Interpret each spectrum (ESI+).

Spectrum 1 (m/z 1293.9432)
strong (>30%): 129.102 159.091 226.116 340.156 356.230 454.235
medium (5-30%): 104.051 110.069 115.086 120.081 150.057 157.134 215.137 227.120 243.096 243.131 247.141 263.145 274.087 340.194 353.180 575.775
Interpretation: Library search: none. No formula scored well. By mass alone: 157.134 C8H17N2O+, 115.086 C5H11N2O+. RT = 6.4 min

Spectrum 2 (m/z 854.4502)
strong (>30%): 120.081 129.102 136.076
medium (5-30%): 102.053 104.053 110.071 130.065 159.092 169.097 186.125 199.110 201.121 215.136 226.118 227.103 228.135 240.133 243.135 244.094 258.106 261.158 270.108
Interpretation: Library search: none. No formula scored well. By mass alone: 130.065 C9H8N+. RT = 6.5 min

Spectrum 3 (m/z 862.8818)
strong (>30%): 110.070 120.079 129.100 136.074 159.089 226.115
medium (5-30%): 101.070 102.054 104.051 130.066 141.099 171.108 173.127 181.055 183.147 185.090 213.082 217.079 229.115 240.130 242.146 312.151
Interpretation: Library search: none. No formula scored well. By mass alone: 130.066 C9H8N+, 102.054 C4H8NO2+, 101.070 C4H9N2O+. Commonly read as 130.066 (indole methylene), though other structures fit. RT = 6.5 min

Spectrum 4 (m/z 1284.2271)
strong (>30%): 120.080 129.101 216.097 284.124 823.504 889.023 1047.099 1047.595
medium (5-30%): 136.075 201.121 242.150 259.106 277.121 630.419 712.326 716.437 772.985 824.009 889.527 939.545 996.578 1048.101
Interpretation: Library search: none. No formula scored well. RT = 6.5 min

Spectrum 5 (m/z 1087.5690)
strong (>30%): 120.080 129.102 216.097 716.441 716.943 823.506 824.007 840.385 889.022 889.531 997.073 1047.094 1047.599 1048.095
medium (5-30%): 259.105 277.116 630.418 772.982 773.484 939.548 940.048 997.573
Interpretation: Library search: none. No formula scored well. RT = 6.5 min

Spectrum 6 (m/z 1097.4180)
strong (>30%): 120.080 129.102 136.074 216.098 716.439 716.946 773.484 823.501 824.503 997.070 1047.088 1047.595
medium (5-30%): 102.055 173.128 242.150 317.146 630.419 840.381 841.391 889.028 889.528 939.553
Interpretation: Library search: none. No formula scored well. By mass alone: 102.055 C4H8NO2+. RT = 6.5 min

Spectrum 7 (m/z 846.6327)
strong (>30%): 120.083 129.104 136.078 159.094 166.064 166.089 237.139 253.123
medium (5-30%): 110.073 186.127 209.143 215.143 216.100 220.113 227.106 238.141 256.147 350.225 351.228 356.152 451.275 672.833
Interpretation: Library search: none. No formula scored well. RT = 6.5 min

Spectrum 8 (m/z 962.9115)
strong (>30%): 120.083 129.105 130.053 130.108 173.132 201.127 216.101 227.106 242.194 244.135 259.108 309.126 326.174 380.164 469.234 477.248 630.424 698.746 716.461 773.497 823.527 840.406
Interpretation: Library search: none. No formula scored well. By mass alone: 173.132 C13H17+. RT = 6.5 min

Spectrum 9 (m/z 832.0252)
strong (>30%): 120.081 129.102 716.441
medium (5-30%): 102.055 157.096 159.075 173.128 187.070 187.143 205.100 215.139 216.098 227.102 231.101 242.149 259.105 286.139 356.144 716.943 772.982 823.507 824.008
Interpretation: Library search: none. No formula scored well. By mass alone: 102.055 C4H8NO2+. RT = 6.6 min

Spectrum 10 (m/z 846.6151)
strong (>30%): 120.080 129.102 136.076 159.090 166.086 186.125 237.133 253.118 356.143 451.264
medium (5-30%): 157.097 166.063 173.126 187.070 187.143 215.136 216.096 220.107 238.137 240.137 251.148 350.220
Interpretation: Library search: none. No formula scored well. RT = 6.6 min

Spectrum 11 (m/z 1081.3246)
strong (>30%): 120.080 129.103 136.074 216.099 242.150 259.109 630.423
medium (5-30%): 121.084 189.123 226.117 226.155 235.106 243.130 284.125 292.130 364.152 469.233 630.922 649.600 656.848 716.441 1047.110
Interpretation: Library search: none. No formula scored well. RT = 6.6 min

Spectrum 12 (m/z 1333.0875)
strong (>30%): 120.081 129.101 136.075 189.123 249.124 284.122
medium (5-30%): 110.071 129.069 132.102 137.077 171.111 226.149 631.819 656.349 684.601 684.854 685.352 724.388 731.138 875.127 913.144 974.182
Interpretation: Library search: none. No formula scored well. By mass alone: 129.069 C10H9+. RT = 6.6 min

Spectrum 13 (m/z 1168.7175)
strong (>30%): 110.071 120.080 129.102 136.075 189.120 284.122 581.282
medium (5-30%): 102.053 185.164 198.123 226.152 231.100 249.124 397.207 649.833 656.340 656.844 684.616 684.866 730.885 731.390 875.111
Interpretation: Tentative composition C56H94N15O12+. RT = 6.6 min

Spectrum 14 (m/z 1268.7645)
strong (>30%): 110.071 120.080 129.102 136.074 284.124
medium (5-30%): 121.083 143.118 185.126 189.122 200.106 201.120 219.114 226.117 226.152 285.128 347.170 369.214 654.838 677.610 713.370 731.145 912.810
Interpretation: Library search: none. No formula scored well. By mass alone: 143.118 C7H15N2O+. RT = 6.6 min

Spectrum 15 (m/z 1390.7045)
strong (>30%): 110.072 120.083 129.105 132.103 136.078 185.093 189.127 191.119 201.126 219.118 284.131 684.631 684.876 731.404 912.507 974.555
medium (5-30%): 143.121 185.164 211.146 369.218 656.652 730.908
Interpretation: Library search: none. No formula scored well. By mass alone: 132.103 C6H14NO2+. RT = 6.6 min

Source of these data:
Organism or sample type: Homo sapiens
Mass spectrometer: maXis
Study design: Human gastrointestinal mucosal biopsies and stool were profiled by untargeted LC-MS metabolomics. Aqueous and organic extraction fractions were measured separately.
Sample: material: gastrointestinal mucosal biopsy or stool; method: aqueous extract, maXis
Title: Human dataset
